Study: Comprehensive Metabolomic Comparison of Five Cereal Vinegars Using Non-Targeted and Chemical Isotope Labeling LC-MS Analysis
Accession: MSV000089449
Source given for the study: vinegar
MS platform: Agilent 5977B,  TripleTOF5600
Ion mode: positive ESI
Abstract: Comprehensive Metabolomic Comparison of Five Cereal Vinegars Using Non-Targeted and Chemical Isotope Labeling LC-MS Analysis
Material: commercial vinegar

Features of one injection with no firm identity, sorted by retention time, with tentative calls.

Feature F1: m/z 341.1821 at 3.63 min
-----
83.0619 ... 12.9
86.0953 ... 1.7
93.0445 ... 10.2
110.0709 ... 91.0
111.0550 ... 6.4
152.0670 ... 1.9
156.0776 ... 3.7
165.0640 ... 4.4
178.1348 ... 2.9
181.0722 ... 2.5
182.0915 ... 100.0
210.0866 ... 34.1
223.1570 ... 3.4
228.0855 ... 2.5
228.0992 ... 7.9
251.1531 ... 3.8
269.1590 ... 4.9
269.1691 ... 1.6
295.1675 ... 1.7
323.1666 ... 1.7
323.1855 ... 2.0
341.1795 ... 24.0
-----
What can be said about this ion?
Likely formula C15H24N4O5 ([M+H]+, ion C15H25N4O5+).
Peak assignments: m/z 93.0445 C5H5N2+; m/z 110.0709 C5H8N3+; m/z 111.0550 C5H7N2O+; m/z 210.0866 C9H12N3O3+; m/z 228.0992 C9H14N3O4+; m/z 341.1795 C15H25N4O5+ (precursor)
Chance of each structure for C15H24N4O5 [M+H]+: CC(C)CC(NC(=O)C(Cc1cnc[nH]1)NC(=O)C(C)O)C(=O)O (in silico): 0.09; CCC(C)C(NC(=O)C(Cc1cnc[nH]1)NC(=O)C(C)O)C(=O)O (in silico): 0.03; other: 0.88

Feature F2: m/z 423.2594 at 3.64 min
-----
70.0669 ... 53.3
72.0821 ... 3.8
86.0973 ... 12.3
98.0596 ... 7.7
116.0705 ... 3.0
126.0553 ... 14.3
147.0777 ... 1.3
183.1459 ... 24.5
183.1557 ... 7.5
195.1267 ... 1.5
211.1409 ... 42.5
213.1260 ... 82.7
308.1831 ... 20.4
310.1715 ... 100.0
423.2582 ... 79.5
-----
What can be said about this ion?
Tentative composition C21H35N4O5+. The call may need more than this one scan.

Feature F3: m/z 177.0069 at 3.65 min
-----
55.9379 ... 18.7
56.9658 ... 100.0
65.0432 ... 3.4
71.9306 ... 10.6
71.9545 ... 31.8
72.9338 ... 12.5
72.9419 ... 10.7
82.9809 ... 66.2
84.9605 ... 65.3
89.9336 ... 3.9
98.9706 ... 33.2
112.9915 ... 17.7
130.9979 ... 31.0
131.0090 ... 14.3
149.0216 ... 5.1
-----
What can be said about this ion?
Reads as inorganic or metal-containing ion.

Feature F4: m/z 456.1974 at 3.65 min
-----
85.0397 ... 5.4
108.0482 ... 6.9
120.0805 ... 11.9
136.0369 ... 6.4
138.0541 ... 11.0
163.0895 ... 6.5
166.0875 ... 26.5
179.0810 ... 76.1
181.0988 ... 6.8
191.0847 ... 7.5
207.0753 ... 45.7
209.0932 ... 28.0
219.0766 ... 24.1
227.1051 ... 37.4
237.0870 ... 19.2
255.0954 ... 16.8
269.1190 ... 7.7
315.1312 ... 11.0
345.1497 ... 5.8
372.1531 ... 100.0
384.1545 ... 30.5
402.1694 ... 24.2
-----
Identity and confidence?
Fragments with one fitting formula: 120.0805 C8H10N+, 85.0397 C3H5N2O+.

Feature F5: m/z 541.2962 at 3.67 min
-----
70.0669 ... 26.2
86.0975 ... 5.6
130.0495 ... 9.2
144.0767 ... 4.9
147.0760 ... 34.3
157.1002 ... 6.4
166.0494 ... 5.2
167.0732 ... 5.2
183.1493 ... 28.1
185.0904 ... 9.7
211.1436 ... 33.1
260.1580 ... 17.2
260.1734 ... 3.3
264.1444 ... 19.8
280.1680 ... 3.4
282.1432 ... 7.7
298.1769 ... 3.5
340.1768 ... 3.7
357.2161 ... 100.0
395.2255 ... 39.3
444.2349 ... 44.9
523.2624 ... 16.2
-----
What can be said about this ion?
Fragments with one fitting formula: 147.0760 C5H11N2O3+, 130.0495 C5H8NO3+.

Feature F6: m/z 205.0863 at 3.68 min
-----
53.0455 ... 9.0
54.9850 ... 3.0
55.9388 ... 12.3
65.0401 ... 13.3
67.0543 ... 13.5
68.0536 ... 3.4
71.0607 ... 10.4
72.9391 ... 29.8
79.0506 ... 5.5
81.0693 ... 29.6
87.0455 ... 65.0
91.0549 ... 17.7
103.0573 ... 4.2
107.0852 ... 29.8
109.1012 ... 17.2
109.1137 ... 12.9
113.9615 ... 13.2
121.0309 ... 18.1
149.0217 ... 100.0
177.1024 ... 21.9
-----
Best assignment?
Tentative composition C12H13O3+. Some main peaks are unassigned, so the spectrum may be mixed.

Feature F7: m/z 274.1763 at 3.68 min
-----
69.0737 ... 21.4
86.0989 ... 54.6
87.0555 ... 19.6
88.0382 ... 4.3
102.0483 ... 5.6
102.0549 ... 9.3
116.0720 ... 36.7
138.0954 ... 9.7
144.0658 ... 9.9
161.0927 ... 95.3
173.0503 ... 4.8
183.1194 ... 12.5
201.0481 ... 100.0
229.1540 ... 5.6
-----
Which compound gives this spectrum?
Likely formula C12H23N3O4 ([M+H]+, ion C12H24N3O4+). Some main peaks are unassigned, so the spectrum may be mixed.

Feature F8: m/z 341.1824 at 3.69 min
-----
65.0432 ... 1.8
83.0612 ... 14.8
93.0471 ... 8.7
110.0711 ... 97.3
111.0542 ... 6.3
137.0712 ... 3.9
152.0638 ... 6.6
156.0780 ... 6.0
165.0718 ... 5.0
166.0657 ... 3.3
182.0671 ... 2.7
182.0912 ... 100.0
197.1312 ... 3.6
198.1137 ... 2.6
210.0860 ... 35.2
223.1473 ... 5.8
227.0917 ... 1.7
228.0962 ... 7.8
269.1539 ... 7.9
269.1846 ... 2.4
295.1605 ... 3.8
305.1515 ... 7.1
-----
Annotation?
Fragments with one fitting formula: 110.0711 C5H8N3+, 83.0612 C4H7N2+.

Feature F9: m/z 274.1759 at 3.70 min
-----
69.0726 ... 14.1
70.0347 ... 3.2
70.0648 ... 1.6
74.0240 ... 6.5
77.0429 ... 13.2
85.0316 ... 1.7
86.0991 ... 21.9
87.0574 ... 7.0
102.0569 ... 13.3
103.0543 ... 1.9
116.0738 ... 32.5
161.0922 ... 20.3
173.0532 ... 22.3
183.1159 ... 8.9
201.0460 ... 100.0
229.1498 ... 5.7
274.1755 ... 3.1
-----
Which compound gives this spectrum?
Likely formula C12H23N3O4 ([M+H]+, ion C12H24N3O4+). Some main peaks are unassigned, so the spectrum may be mixed.

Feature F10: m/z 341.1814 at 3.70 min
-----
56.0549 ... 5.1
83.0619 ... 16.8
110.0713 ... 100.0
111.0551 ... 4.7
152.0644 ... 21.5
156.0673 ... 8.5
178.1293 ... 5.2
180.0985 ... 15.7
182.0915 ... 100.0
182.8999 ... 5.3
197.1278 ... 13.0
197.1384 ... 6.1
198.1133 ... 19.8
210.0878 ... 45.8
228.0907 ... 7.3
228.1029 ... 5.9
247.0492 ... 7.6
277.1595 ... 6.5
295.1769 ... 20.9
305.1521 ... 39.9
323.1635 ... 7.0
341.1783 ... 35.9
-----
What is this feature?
Mass differences fit CH2O2 to 295.1769. Fragments with one fitting formula: 110.0713 C5H8N3+.

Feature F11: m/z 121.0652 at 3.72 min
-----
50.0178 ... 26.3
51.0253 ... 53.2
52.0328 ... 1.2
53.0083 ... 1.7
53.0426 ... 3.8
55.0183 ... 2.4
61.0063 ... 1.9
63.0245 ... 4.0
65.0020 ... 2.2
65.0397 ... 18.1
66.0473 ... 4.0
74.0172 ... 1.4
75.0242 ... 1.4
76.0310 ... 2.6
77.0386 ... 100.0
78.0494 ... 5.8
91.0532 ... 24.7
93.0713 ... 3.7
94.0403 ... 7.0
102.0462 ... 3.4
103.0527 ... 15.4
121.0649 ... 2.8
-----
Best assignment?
Tentative composition C8H9O+. Possibly formed in the source.

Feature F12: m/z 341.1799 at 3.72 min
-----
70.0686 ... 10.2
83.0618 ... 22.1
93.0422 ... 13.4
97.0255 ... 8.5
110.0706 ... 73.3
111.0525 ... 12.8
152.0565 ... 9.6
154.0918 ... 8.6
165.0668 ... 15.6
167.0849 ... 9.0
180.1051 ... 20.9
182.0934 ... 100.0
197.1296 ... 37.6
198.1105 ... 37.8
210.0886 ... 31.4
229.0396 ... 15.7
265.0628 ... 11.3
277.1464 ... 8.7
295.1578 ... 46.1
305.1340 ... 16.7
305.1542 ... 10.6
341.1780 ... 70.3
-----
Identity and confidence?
Fragments with one fitting formula: 110.0706 C5H8N3+.

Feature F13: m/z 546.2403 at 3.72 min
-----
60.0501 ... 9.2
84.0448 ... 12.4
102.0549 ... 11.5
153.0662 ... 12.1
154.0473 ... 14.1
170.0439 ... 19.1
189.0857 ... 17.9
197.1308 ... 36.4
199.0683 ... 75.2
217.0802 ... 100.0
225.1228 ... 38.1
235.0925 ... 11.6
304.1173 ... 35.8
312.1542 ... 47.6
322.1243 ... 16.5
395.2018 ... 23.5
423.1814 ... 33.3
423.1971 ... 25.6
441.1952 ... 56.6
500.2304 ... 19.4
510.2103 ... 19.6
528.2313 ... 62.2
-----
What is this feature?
Likely formula C22H35N5O11 ([M+H]+, ion C22H36N5O11+). This scan alone may not settle the call.
Peak assignments: m/z 84.0448 C4H6NO+; m/z 102.0549 C4H8NO2+; m/z 153.0662 C7H9N2O2+; m/z 170.0439 C5H6N4O3+•; m/z 217.0802 C6H11N5O4+•; m/z 225.1228 C11H17N2O3+; m/z 235.0925 C8H15N2O6+; m/z 312.1542 C14H22N3O5+; m/z 322.1243 C11H20N3O8+; m/z 423.1971 C17H31N2O10+; m/z 528.2313 C22H34N5O10+ (loss of H2O)

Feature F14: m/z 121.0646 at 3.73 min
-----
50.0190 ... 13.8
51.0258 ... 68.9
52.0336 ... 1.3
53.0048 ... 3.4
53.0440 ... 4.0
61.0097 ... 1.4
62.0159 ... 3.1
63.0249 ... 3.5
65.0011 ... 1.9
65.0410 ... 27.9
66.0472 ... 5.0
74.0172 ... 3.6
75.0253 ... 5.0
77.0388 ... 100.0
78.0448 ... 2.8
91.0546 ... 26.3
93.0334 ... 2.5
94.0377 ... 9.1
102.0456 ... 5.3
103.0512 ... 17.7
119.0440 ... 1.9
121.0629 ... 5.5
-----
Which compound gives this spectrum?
Tentative composition C8H9O+. Possibly formed in the source.

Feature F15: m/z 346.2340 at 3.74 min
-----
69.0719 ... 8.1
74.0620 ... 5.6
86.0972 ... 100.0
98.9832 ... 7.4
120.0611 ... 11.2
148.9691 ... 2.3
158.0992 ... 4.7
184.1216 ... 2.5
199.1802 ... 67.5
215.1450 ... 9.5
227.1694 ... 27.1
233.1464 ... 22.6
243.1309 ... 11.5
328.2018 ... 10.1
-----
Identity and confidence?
Likely formula C16H31N3O5 ([M+H]+, ion C16H32N3O5+). Class: Polypeptides. This scan alone may not settle the call.
Peak assignments: m/z 86.0972 C5H12N+; m/z 199.1802 C11H23N2O+

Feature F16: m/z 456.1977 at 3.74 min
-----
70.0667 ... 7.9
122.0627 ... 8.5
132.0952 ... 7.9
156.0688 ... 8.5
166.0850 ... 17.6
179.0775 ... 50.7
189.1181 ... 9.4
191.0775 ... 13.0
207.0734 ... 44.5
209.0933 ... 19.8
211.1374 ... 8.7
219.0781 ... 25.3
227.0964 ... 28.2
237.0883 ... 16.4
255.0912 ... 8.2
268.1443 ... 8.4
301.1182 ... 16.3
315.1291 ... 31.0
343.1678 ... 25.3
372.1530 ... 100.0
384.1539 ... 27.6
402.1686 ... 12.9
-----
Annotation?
Mass differences fit 3 H2O to 402.1686.

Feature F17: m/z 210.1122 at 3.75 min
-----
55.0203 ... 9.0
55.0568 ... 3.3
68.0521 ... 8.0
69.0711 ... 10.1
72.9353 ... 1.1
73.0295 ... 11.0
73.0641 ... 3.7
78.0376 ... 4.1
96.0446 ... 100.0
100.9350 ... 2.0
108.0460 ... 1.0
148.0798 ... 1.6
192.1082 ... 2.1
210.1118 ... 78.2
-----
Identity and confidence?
Tentative formulas, best first: C11H16NO3+ (35% of fragment height). Fragments with one fitting formula: 96.0446 C5H6NO+.

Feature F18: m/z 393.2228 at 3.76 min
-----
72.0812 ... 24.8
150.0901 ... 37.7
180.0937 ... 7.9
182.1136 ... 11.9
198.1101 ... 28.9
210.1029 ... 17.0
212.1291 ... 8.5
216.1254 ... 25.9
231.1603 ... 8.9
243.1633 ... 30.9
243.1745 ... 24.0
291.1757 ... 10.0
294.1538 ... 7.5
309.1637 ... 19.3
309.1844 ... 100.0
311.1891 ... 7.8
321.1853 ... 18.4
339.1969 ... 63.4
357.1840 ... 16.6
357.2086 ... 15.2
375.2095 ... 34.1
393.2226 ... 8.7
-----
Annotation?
Fragments with one fitting formula: 72.0812 C4H10N+.

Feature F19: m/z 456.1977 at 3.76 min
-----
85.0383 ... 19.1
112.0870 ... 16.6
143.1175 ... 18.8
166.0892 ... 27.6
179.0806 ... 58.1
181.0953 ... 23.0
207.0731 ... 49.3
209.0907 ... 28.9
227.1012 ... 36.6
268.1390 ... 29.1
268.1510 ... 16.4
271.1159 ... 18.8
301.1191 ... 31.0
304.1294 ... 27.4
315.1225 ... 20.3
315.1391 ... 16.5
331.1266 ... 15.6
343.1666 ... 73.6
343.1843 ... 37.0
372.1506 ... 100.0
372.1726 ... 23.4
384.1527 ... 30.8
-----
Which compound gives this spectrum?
Fragments with one fitting formula: 112.0870 C5H10N3+.

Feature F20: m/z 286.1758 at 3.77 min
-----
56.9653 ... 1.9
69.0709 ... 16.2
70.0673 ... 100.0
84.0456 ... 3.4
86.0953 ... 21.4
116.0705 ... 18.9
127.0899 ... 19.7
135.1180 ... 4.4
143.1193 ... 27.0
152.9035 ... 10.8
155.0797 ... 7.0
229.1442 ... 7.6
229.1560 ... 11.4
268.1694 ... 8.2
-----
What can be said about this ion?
Composition C13H24N3O4+; not identified further. This scan alone may not settle the call. Some main peaks are unassigned, so the spectrum may be mixed.

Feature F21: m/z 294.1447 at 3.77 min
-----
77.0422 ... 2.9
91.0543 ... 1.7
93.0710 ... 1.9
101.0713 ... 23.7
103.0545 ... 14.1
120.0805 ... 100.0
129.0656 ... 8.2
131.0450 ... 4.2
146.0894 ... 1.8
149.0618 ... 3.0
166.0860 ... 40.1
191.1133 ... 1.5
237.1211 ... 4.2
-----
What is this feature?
Likely Ala-Gly-Phe, CC(N)C(=O)NCC(=O)NC(Cc1ccccc1)C(=O)O or a close isomer (C14H19N3O4, [M+H]+). Class: Polypeptides.
Peak assignments: m/z 101.0713 C4H9N2O+; m/z 103.0545 C8H7+; m/z 120.0805 C8H10N+; m/z 129.0656 C5H9N2O2+; m/z 131.0450 C4H7N2O3+; m/z 166.0860 C9H12NO2+
Chance of each structure for C14H19N3O4 [M+H]+: Ala-Gly-Phe, CC(N)C(=O)NCC(=O)NC(Cc1ccccc1)C(=O)O: 0.73; other: 0.27

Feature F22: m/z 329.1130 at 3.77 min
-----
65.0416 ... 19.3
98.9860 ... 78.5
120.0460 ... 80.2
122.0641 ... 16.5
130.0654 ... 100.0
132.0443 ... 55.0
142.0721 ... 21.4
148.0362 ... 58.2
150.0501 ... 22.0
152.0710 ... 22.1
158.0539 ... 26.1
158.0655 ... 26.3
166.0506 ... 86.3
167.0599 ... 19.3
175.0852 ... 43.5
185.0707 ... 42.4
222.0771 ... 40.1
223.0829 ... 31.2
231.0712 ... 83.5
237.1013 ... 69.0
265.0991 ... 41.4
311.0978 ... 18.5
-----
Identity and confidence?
Mass differences fit CH2O2 + H2O to 265.0991, C6H10O5 to 167.0599. Fragments with one fitting formula: 152.0710 C8H10NO2+, 130.0654 C9H8N+.
